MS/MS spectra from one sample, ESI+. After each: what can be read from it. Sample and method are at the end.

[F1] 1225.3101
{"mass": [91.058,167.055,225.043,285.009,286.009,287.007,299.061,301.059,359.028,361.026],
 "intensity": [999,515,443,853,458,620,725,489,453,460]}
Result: No confident match or formula. RT 64.2 min.

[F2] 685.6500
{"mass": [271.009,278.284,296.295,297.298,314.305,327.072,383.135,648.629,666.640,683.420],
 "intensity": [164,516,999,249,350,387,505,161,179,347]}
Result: Not annotated. RT 64.2 min.

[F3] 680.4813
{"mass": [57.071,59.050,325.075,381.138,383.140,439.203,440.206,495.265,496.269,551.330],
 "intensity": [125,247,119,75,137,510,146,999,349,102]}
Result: Small ions: 59.050 C3H7O+, 57.071 C4H9+. RT 64.2 min.

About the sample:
Organism: Theonella swinhoei
Mass spectrometer: Q Exactive
Preparation in this study: Sponge extracts analysed by LC-MS on a Q Exactive; extraction phases and collision energy settings varied between runs.
Title: Theonella swinhoei (white chemotype)
MassIVE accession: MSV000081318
